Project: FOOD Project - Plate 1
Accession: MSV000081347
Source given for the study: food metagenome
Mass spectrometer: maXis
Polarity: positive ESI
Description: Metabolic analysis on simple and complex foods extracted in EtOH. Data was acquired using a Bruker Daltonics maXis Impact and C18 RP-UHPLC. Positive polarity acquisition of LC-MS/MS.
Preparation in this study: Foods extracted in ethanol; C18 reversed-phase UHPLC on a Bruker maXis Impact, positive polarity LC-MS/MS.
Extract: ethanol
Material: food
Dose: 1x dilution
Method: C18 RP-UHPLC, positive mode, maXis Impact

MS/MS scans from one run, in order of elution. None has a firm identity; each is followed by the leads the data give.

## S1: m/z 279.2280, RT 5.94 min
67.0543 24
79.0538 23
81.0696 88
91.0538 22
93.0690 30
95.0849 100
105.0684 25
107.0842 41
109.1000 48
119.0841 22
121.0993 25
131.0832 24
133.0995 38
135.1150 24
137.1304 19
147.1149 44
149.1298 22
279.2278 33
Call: By mass alone: 79.0538 C6H7+, 67.0543 C5H7+. Formula candidates: C13H31N2O4+ (score 0.18, explains 42%).

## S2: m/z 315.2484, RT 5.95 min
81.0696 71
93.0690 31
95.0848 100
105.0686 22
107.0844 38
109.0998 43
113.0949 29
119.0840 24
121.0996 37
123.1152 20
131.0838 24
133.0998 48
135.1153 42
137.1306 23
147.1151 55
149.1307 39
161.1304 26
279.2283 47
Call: Losses from the precursor: 2 H2O to 279.2283. By mass alone: 81.0696 C6H9+. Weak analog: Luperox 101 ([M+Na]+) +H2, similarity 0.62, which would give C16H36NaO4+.

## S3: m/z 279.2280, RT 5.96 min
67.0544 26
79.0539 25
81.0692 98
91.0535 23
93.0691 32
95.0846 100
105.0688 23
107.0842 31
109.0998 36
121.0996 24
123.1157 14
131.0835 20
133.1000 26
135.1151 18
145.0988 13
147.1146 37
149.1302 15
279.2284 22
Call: By mass alone: 79.0539 C6H7+, 67.0544 C5H7+.

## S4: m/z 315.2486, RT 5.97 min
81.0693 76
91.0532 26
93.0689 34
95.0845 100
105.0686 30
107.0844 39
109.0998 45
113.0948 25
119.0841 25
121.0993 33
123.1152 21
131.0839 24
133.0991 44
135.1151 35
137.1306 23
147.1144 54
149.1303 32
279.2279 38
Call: Losses from the precursor: 2 H2O to 279.2279. By mass alone: 81.0693 C6H9+. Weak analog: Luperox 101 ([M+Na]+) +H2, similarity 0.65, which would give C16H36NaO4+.

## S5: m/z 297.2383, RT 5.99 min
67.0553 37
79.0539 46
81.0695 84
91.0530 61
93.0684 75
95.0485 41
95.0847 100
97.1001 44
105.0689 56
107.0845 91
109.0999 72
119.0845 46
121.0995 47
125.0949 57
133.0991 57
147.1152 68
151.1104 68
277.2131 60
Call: By mass alone: 97.1001 C7H13+, 81.0695 C6H9+, 79.0539 C6H7+, 67.0553 C5H7+.

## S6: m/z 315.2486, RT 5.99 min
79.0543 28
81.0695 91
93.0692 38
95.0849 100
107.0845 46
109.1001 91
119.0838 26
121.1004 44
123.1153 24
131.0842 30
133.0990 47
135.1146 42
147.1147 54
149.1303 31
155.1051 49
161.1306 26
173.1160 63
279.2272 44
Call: Losses from the precursor: 2 H2O to 279.2272. By mass alone: 81.0695 C6H9+, 79.0543 C6H7+. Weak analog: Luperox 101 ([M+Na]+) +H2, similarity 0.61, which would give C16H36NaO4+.

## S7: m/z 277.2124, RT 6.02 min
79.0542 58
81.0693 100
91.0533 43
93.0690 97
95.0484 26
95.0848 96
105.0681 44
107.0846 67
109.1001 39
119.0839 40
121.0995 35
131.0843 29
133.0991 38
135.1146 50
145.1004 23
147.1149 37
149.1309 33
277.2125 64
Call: No confident match or formula.

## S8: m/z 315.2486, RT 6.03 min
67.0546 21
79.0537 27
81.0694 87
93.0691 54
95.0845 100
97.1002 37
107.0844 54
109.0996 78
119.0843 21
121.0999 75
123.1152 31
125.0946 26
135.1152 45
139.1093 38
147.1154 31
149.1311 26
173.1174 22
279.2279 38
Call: Losses from the precursor: 2 H2O to 279.2279. By mass alone: 97.1002 C7H13+, 81.0694 C6H9+, 79.0537 C6H7+, 67.0546 C5H7+. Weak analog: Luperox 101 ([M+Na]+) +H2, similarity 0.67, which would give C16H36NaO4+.

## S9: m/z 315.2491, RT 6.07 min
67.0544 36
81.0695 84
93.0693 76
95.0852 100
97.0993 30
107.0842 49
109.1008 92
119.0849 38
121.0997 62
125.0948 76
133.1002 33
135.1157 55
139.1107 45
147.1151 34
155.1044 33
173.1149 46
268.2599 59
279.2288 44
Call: Losses from the precursor: 2 H2O to 279.2288. By mass alone: 109.1008 C8H13+, 95.0852 C7H11+, 93.0693 C7H9+, 81.0695 C6H9+, 67.0544 C5H7+. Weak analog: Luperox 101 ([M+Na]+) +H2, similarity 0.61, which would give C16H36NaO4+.

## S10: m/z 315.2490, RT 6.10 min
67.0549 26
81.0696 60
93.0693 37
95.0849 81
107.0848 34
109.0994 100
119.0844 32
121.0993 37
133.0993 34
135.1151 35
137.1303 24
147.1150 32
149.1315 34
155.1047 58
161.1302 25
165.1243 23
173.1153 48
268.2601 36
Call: By mass alone: 81.0696 C6H9+, 67.0549 C5H7+.

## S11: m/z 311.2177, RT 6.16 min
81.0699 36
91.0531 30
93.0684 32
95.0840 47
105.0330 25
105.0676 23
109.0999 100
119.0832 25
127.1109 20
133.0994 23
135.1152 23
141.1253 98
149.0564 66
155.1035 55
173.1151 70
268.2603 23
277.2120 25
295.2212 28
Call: By mass alone: 81.0699 C6H9+.

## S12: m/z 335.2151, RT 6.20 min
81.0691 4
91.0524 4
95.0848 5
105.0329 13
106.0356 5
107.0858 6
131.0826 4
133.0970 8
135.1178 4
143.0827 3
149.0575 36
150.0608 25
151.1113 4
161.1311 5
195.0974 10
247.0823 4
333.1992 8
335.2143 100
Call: By mass alone: 135.1178 C10H15+, 107.0858 C8H11+.

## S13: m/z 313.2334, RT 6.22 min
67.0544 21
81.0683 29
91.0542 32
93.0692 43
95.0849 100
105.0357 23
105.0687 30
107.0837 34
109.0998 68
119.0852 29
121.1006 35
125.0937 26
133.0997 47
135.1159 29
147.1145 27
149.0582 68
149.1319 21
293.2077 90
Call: Peaks explained: 135.1159 C10H15+, 121.1006 C9H13+, 119.0852 C9H11+, 95.0849 C7H11+, 93.0692 C7H9+, 91.0542 C7H7+. Ion formula probably C16H34NaO4+. Estimated probability 0.53.

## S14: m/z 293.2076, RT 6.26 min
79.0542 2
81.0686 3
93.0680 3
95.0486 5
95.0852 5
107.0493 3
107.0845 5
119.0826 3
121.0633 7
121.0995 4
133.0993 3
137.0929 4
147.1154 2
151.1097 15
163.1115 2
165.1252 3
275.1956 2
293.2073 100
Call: By mass alone: 95.0852 C7H11+, 79.0542 C6H7+.

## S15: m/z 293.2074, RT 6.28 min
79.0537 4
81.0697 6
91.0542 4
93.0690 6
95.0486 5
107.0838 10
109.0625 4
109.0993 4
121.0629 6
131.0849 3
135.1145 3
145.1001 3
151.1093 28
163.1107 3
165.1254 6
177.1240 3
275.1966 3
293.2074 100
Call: Losses from the precursor: H2O to 275.1966. By mass alone: 91.0542 C7H7+, 81.0697 C6H9+, 79.0537 C6H7+.
